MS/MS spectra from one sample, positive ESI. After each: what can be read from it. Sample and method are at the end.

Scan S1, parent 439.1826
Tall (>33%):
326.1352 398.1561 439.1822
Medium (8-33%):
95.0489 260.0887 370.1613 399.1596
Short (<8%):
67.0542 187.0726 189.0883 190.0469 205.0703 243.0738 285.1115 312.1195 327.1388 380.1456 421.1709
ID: Likely formula C22H28N2O6 ([M+Na]+, ion C22H28N2NaO6+). Another ion of the same compound would help confirm this. It comes off at 306 s.
Peak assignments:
  67.0542: C5H7+
  95.0489: C6H7O+
  187.0726: C10H12NaO2+
  189.0883: C10H14NaO2+
  190.0469: C8H9NNaO3+
  205.0703: C8H13O6+
  243.0738: C11H12N2NaO3+
  260.0887: C12H15NNaO4+
  285.1115: C17H17O4+
  312.1195: C16H19NNaO4+
  326.1352: C17H21NNaO4+
  370.1613: C19H25NNaO5+
  380.1456: C20H23NNaO5+
  398.1561: C20H25NNaO6+
  421.1709: C22H26N2NaO5+
  439.1822: precursor

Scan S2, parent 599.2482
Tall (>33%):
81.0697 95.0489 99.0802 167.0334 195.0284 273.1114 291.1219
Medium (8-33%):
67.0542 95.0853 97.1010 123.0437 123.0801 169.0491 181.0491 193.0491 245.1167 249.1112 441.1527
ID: Tentative formulas, best first: C32H39O11+ (score 0.35, explains 100%). Fragments with one fitting formula: 169.0491 C8H9O4+, 123.0801 C8H11O+, 123.0437 C7H7O2+, 99.0802 C6H11O+, 97.1010 C7H13+, 95.0853 C7H11+, 95.0489 C6H7O+, 81.0697 C6H9+, 67.0542 C5H7+. It comes off at 304 s.

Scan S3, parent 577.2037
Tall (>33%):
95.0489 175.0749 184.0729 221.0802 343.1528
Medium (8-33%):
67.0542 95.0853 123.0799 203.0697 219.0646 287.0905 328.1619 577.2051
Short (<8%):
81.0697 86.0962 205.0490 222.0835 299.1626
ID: Tentative formulas, best first: C31H30N4NaO6+ (score 0.13, explains 100%). Fragments with one fitting formula: 123.0799 C8H11O+, 95.0853 C7H11+, 95.0489 C6H7O+, 86.0962 C5H12N+, 81.0697 C6H9+, 67.0542 C5H7+. It comes off at 306 s.

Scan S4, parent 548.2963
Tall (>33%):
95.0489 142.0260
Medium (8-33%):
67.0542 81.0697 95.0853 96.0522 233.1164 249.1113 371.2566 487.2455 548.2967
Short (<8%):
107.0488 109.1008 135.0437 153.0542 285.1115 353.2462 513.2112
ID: Tentative composition C26H47NO9P+. It comes off at 310 s.
Peak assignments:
  67.0542: C5H7+
  81.0697: C6H9+
  95.0489: C6H7O+
  95.0853: C7H11+
  107.0488: C7H7O+
  109.1008: C8H13+
  135.0437: C8H7O2+
  142.0260: C2H9NO4P+
  153.0542: C8H9O3+
  233.1164: C14H17O3+
  249.1113: C14H17O4+
  285.1115: C17H17O4+
  353.2462: C24H33O2+
  371.2566: C24H35O3+
  487.2455: C24H40O8P+
  548.2967: precursor
Candidates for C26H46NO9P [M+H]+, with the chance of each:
  AKML D, CC1CCCC=CCCCCCCCCC(O)C(O)C2OC2C(OP(=O)(O)OCCN)CC=CC(=O)O1 (0.29)
  other (0.71)

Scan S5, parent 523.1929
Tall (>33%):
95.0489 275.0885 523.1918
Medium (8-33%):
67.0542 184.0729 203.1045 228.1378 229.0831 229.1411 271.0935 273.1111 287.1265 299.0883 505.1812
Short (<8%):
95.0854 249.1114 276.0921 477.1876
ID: Tentative composition C27H32NaO9+. It comes off at 308 s.
Peak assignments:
  67.0542: C5H7+
  95.0489: C6H7O+
  95.0854: C7H11+
  184.0729: C9H12O4+•
  203.1045: C11H16NaO2+
  229.0831: C12H14NaO3+
  229.1411: C10H22NaO4+
  249.1114: C14H17O4+
  271.0935: C14H16NaO4+
  273.1111: C16H17O4+
  275.0885: C13H16NaO5+
  287.1265: C17H19O4+
  299.0883: C15H16NaO5+
  477.1876: C26H30NaO7+
  505.1812: C27H30NaO8+
  523.1918: precursor

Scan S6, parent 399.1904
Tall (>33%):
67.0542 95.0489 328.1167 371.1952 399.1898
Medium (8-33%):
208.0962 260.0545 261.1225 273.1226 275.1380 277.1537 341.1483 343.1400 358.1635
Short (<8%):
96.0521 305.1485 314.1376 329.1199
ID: Likely formula C22H26N2O5 ([M+H]+, ion C22H27N2O5+). It comes off at 306 s.
Peak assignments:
  67.0542: C5H7+
  95.0489: C6H7O+
  208.0962: C11H14NO3+
  260.0545: C13H10NO5+
  261.1225: C14H17N2O3+
  273.1226: C15H17N2O3+
  275.1380: C15H19N2O3+
  277.1537: C15H21N2O3+
  305.1485: C16H21N2O4+
  314.1376: C18H20NO4+
  328.1167: C18H18NO5+
  341.1483: C19H21N2O4+
  343.1400: C19H21NO5+•
  358.1635: C20H24NO5+
  371.1952: C21H27N2O4+
  399.1898: precursor

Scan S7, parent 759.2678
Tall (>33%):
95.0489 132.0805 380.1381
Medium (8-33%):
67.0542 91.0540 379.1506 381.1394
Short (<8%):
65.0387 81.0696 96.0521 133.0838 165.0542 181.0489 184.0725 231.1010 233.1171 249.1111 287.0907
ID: Possibly a dimer of the ion at 380.1381. Tentative formulas, best first: C28H48N4O18P+ (score 0.45, explains 97%). Fragments with one fitting formula: 132.0805 C9H10N+, 95.0489 C6H7O+, 91.0540 C7H7+, 67.0542 C5H7+. It comes off at 313 s.

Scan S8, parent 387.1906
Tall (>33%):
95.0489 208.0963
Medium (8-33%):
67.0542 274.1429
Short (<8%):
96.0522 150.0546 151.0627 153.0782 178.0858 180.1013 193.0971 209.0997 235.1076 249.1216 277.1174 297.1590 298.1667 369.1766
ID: Likely formula C21H26N2O5 ([M+H]+, ion C21H27N2O5+). It comes off at 312 s.
Peak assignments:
  67.0542: C5H7+
  95.0489: C6H7O+
  150.0546: C8H8NO2+
  178.0858: C10H12NO2+
  193.0971: C10H13N2O2+
  208.0963: C11H14NO3+
  235.1076: C12H15N2O3+
  274.1429: C16H20NO3+

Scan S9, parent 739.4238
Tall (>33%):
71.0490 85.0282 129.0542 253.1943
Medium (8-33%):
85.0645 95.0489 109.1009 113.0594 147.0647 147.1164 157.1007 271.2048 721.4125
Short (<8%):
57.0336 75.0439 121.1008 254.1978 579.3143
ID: Tentatively CC1OC(OC2C(OC3CCC4(C)C(=CCC5C4CCC4(C)C5CC5OC6(CCC(CO)CO6)C(C)C54)C3)OC(CO)C(O)C2O)C(O)C(O)C1O or a related isomer (C39H62O13, [M+H]+). Likely class: Steroids and steroid derivatives. It comes off at 305 s.
Peak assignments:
  57.0336: C3H5O+
  71.0490: C4H7O+
  75.0439: C3H7O2+
  85.0282: C4H5O2+
  85.0645: C5H9O+
  95.0489: C6H7O+
  109.1009: C8H13+
  113.0594: C6H9O2+
  121.1008: C9H13+
  129.0542: C6H9O3+
  147.0647: C6H11O4+
  147.1164: C11H15+
  157.1007: C12H13+
  253.1943: C19H25+
  271.2048: C19H27O+
  579.3143: C31H47O10+
  721.4125: C39H61O12+

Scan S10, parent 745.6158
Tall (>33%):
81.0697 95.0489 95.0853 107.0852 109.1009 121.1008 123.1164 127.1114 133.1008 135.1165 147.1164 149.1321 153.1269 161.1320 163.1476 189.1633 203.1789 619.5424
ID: Tentative formulas, best first: C43H85O9+ (score 0.76, explains 96%). Top candidate: [M+H]+ of C43H84O9. Assuming C43H85O9+: fragments: 203.1789 C15H23+, 189.1633 C14H21+, 163.1476 C12H19+, 161.1320 C12H17+, 153.1269 C10H17O+, 149.1321 C11H17+, 147.1164 C11H15+, 135.1165 C10H15+, 133.1008 C10H13+, 127.1114 C8H15O+, 123.1164 C9H15+, 121.1008 C9H13+, 109.1009 C8H13+, 107.0852 C8H11+, 95.0853 C7H11+, 95.0489 C6H7O+, 81.0697 C6H9+. It comes off at 304 s.

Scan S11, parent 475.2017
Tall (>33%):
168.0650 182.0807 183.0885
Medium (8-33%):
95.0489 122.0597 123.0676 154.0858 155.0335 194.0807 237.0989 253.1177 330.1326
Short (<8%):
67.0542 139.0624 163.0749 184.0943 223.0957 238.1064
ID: Tentative formulas, best first: C19H31N4O10+ (score 0.13, explains 100%). Fragments with one fitting formula: 168.0650 C8H10NO3+, 155.0335 C7H7O4+, 154.0858 C8H12NO2+, 122.0597 C7H8NO+, 95.0489 C6H7O+, 67.0542 C5H7+. It comes off at 311 s.

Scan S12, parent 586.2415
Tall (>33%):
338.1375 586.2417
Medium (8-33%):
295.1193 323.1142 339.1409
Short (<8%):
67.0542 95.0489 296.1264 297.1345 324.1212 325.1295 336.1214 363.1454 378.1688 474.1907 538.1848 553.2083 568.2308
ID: Tentative formulas, best first: C34H36NO8+ (score 0.87, explains 93%). Top candidate: [M+H]+ of C34H35NO8. Assuming C34H36NO8+: fragments: 378.1688 C23H24NO4+, 338.1375 C20H20NO4+, 324.1212 C19H18NO4+, 95.0489 C6H7O+. It comes off at 311 s.

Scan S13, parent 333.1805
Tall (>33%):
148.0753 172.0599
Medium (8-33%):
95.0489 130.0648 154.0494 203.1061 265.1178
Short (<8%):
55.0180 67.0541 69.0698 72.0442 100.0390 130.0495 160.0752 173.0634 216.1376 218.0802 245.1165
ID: Tentative formulas, best first: C18H25N2O4+ (score 0.45, explains 97%). Precursor loses C5H8 to 265.1178. Fragments with one fitting formula: 154.0494 C7H8NO3+, 130.0648 C9H8N+, 130.0495 C5H8NO3+, 95.0489 C6H7O+, 69.0698 C5H9+. It comes off at 301 s.

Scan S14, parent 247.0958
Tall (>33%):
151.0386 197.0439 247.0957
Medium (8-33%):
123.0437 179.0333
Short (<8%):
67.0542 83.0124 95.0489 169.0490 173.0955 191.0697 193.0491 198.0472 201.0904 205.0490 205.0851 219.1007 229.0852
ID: Likely formula C14H14O4 ([M+H]+, ion C14H15O4+). It comes off at 314 s.

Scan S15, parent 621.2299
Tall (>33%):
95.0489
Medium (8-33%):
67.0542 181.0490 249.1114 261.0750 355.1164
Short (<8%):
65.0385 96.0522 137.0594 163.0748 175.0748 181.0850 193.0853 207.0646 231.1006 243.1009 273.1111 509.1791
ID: Tentative formulas, best first: C34H37O11+ (score 0.81, explains 94%); C32H38NaO11+ (score 0.10, explains 94%). Top candidate: [M+H]+ of C34H36O11. Assuming C34H37O11+: fragments: 509.1791 C28H29O9+, 355.1164 C20H19O6+, 261.0750 C14H13O5+, 249.1114 C14H17O4+, 181.0490 C9H9O4+, 163.0748 C10H11O2+, 95.0489 C6H7O+, 67.0542 C5H7+. It comes off at 315 s.

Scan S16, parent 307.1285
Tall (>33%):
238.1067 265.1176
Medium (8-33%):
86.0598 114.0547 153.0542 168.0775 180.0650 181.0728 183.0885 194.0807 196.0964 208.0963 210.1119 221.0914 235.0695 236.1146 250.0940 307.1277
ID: Tentative formulas, best first: C15H19N2O5+ (score 0.33, explains 92%). Precursor loses C2H2O to 265.1176. Fragments with one fitting formula: 153.0542 C8H9O3+, 114.0547 C5H8NO2+, 86.0598 C4H8NO+. It comes off at 308 s.

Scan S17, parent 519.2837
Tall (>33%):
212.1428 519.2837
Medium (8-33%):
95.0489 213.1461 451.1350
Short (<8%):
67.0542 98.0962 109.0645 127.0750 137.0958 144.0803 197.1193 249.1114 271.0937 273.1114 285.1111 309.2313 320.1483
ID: Tentative formulas, best first: C31H39N2O5+ (score 0.28, explains 86%). Fragments with one fitting formula: 127.0750 C7H11O2+, 98.0962 C6H12N+, 95.0489 C6H7O+, 67.0542 C5H7+. It comes off at 303 s.

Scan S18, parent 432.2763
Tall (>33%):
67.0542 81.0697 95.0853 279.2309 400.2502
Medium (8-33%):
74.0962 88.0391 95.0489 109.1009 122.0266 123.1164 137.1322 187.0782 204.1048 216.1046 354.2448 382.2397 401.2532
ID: Likely formula C22H41NO5S ([M+H]+, ion C22H42NO5S+). It comes off at 315 s.
Peak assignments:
  67.0542: C5H7+
  74.0962: C4H12N+
  81.0697: C6H9+
  88.0391: C3H6NO2+
  95.0489: C6H7O+
  95.0853: C7H11+
  109.1009: C8H13+
  122.0266: C3H8NO2S+
  123.1164: C9H15+
  137.1322: C10H17+
  187.0782: C9H15O2S+
  204.1048: C9H18NO2S+
  216.1046: C10H18NO2S+
  279.2309: C18H31O2+
  354.2448: C20H36NO2S+
  382.2397: C21H36NO3S+
  400.2502: C21H38NO4S+

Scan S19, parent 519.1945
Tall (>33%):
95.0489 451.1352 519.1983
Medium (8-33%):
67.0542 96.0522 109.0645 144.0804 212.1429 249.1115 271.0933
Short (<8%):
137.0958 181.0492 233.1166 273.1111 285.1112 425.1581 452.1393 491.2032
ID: Fragments with one fitting formula: 144.0804 C10H10N+, 137.0958 C9H13O+, 109.0645 C7H9O+, 95.0489 C6H7O+, 67.0542 C5H7+. It comes off at 312 s.

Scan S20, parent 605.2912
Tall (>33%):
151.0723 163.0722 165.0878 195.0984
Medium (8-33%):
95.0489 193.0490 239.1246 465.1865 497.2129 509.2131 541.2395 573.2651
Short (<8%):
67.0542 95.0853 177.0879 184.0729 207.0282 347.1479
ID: Precursor loses CH4O to 573.2651. Fragments with one fitting formula: 95.0853 C7H11+, 95.0489 C6H7O+, 67.0542 C5H7+. It comes off at 305 s.

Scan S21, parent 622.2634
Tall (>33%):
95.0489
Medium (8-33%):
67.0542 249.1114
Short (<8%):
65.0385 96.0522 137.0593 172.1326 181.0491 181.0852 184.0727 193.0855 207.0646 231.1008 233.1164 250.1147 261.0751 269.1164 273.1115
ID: Tentative formulas, best first: C34H40NO10+ (score 0.33, explains 92%). Fragments with one fitting formula: 95.0489 C6H7O+, 67.0542 C5H7+. It comes off at 314 s.

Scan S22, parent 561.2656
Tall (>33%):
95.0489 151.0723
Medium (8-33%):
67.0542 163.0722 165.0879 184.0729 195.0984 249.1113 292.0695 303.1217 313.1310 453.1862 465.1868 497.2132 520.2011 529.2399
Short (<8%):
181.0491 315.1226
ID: Tentative composition C28H42NaO10+. It comes off at 305 s.
Peak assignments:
  67.0542: C5H7+
  95.0489: C6H7O+
  151.0723: C7H12NaO2+
  163.0722: C8H12NaO2+
  165.0879: C8H14NaO2+
  181.0491: C9H9O4+
  184.0729: C9H12O4+•
  195.0984: C9H16NaO3+
  249.1113: C14H17O4+
  303.1217: C17H19O5+
  315.1226: C18H19O5+
  529.2399: C27H38NaO9+

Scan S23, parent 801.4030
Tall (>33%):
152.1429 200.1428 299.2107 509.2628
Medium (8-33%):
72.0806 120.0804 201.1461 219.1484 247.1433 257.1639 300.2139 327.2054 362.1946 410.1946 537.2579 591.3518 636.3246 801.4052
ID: Fragments with one fitting formula: 152.1429 C10H18N+, 120.0804 C8H10N+, 72.0806 C4H10N+. It comes off at 310 s.

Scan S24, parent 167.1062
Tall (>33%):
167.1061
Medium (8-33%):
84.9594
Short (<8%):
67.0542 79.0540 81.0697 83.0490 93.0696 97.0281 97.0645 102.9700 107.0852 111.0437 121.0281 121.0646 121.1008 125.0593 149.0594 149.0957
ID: Likely formula C10H14O2 ([M+H]+, ion C10H15O2+). It comes off at 304 s.
Peak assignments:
  67.0542: C5H7+
  79.0540: C6H7+
  81.0697: C6H9+
  83.0490: C5H7O+
  93.0696: C7H9+
  97.0281: C5H5O2+
  97.0645: C6H9O+
  107.0852: C8H11+
  111.0437: C6H7O2+
  121.0646: C8H9O+
  121.1008: C9H13+
  125.0593: C7H9O2+
  149.0957: C10H13O+
  167.1061: precursor
Candidates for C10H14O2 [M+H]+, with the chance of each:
  Perillic acid, C=C(C)C1CC=C(C(=O)O)CC1 (0.20)
  myrtenic acid, CC1(C)C2CC=C(C(=O)O)C1C2 (0.06)
  other (0.74)

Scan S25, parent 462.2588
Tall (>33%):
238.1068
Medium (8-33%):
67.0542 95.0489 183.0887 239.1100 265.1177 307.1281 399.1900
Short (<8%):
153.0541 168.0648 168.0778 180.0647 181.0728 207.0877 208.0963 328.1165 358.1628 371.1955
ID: Tentative formulas, best first: C24H36N3O6+ (score 0.46, explains 94%). Fragments with one fitting formula: 153.0541 C8H9O3+, 95.0489 C6H7O+, 67.0542 C5H7+. It comes off at 308 s.

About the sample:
Organism listed for the study: Alternaria
Mass spectrometer: Q Exactive
Time: 3 weeks
Material: fungal culture extract
Method: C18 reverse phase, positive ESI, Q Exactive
Extract: ethyl acetate
Dataset: Chemical and Genetic Fungal Diversity
